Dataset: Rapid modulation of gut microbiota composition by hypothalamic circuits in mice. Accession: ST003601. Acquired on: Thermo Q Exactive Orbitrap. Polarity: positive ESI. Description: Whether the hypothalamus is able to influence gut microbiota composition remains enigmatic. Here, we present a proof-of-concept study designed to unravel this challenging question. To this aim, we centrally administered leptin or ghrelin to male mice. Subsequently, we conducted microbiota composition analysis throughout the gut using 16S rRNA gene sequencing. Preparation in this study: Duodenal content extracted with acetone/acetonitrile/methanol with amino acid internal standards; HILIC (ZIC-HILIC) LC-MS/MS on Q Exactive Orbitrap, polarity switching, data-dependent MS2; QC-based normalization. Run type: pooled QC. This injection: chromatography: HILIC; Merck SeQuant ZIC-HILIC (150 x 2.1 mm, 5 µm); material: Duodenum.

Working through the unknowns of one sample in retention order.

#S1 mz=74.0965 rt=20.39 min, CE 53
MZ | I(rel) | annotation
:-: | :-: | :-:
56.0499 | 7 | 
57.0338 | 4 | 
57.0451 | 4 | 
57.0703 | 17 | C4H9+ (loss of NH3)
74.0965 | 100 | C4H12N+ (precursor)
Composition C4H12N+; not identified further. Class: Organonitrogen compounds.

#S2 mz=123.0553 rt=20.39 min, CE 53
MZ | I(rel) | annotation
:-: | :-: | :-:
53.0390 | 6 | C4H5+ (loss of C2H2N2O)
68.0575 | 6 | 
80.0495 | 38 | C5H6N+ (loss of HNCO)
95.0604 | 9 | C5H7N2+ (loss of CO)
95.0681 | 7 | 
96.0444 | 12 | C5H6NO+ (loss of HCN)
123.0554 | 100 | C6H7N2O+ (precursor)
[M+H]+ of C6H6N2O, probably Nicotinamide, NC(=O)c1cccnc1. Class: Pyridines and derivatives.
Chance of each structure for C6H6N2O [M+H]+: Nicotinamide, NC(=O)c1cccnc1, p=0.87; Isonicotinamide, NC(=O)c1ccncc1, p=0.04; something else, p=0.09

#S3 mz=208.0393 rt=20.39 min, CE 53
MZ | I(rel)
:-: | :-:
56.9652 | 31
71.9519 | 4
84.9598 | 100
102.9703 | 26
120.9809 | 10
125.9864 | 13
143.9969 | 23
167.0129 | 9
Likely inorganic or metal-containing ion.

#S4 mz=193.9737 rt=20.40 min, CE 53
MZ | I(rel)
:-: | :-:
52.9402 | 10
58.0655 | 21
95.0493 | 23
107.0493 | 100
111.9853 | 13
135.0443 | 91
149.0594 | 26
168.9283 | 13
Unassigned.

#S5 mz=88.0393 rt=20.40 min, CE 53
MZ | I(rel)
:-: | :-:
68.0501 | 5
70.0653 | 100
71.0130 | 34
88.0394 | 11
Composition C3H6NO2+; not identified further. The spectrum may be mixed.

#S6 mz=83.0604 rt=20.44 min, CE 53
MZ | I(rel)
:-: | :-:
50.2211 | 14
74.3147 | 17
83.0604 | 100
Composition C4H7N2+; not identified further. A better scan would help confirm this.

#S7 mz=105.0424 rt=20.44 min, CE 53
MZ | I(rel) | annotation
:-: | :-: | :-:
54.0118 | 6 | 
64.0160 | 100 | C2H3NNa+ (loss of C2H3N)
70.2370 | 8 | 
73.2692 | 7 | 
83.6404 | 7 | 
87.3651 | 6 | 
Composition C4H6N2Na+; not identified further. Another ion of the same compound would help confirm this.

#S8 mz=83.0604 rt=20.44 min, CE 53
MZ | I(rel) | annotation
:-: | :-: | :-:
51.0181 | 51 | 
56.0498 | 100 | C3H6N+ (loss of HCN)
Ion C4H7N2+, likely [M+H]+ of C4H6N2; structure open. A better scan would help confirm this.
Chance of each structure for C4H6N2 [M+H]+: Fomepizole, Cc1cn[nH]c1, p=0.19; 1-Methylimidazole, Cn1ccnc1, p=0.05; something else, p=0.76

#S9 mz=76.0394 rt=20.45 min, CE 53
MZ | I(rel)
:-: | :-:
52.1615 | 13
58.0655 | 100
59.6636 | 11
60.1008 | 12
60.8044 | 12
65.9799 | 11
Best ion formula, uncertain: C2H6NO2+. A better scan would help confirm this. Much of the strong signal is not assigned to this ion.

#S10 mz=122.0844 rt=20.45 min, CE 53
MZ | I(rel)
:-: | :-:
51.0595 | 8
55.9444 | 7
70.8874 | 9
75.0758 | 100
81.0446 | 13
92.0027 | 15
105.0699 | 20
By mass alone: 81.0446 C4H5N2+. The spectrum may be mixed.

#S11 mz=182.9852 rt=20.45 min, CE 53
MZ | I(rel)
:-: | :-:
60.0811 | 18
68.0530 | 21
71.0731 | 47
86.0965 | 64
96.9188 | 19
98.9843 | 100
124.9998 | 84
Likely inorganic or metal-containing ion. A better scan would help confirm this.

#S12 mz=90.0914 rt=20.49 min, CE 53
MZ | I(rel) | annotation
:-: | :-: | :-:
70.0653 | 11 | 
72.0809 | 100 | C4H10N+ (loss of H2O)
90.0915 | 60 | C4H12NO+ (precursor)
[M+H]+ of C4H11NO, probably Dimethylethanolamine, CN(C)CCO. Class: Organonitrogen compounds.
Chance of each structure for C4H11NO [M+H]+: Dimethylethanolamine, CN(C)CCO, p=0.77; something else, p=0.23

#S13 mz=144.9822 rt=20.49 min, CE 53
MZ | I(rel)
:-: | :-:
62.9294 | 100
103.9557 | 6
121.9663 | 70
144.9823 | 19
Likely inorganic or metal-containing ion.

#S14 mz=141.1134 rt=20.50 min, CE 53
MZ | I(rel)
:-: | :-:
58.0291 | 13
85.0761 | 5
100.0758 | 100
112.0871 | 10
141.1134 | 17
Composition C6H13N4+; not identified further.

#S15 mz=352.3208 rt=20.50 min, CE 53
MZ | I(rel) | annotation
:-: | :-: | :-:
55.0546 | 18 | C4H7+
65.0387 | 16 | C5H5+
67.0545 | 40 | C5H7+
69.0700 | 12 | C5H9+
72.0809 | 100 | C4H10N+
90.0915 | 18 | C4H12NO+
114.0663 | 15 | 
121.0122 | 13 | 
352.3214 | 97 | C22H42NO2+ (precursor)
[M+H]+ of C22H41NO2; a weak lead is 2-(dimethylamino)ethyl (9Z,12Z)-octadeca-9,12-dienoate, CCCCCC=CCC=CCCCCCCCC(=O)OCCN(C)C or something close to it. Class: Fatty Acyls.
Chance of each structure for C22H41NO2 [M+H]+: 2-(dimethylamino)ethyl (9Z,12Z)-octadeca-9,12-dienoate, CCCCCC=CCC=CCCCCCCCC(=O)OCCN(C)C, p=0.53; N-(1-hydroxybutan-2-yl)octadeca-9,12-dienamide, CCCCCC=CCC=CCCCCCCCC(=O)NC(CC)CO, p=0.05; something else, p=0.42

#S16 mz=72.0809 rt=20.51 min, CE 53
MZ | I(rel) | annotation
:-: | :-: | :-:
56.0496 | 5 | C3H6N+ (loss of CH4)
57.0576 | 20 | 
57.6483 | 4 | 
62.6283 | 4 | 
64.0639 | 4 | 
68.1353 | 5 | 
70.0651 | 5 | 
72.0809 | 100 | C4H10N+ (precursor)
Composition C4H10N+; not identified further.

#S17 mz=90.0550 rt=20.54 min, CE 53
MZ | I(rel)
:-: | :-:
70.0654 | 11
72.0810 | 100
Composition C3H8NO2+; not identified further. Much of the strong signal is not assigned to this ion. The spectrum may be mixed.

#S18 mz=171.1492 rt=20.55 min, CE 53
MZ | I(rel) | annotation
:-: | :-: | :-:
55.0545 | 37 | C4H7+
58.9084 | 8 | 
72.0446 | 100 | C3H6NO+ (loss of C6H13N)
80.0132 | 9 | 
83.0855 | 15 | C6H11+ (loss of C3H8N2O)
89.0710 | 46 | C3H9N2O+ (loss of C6H10)
92.0021 | 42 | 
130.0502 | 9 | 
130.1597 | 12 | 
171.1494 | 62 | C9H19N2O+ (precursor)
Tentatively 3-Cyclohexyl-1,1-dimethylurea, CN(C)C(=O)NC1CCCCC1 (C9H18N2O, [M+H]+).
Chance of each structure for C9H18N2O [M+H]+: 3-Cyclohexyl-1,1-dimethylurea, CN(C)C(=O)NC1CCCCC1, p=0.58; N,N,4,4,6-pentamethyl-5,6-dihydro-1,3-oxazin-2-amine, CC1CC(C)(C)N=C(N(C)C)O1, p=0.10; something else, p=0.32

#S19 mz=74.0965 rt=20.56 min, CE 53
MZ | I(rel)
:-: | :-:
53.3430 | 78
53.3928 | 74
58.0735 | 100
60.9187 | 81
Best ion formula, uncertain: C4H12N+. A better scan would help confirm this. Much of the strong signal is not assigned to this ion.
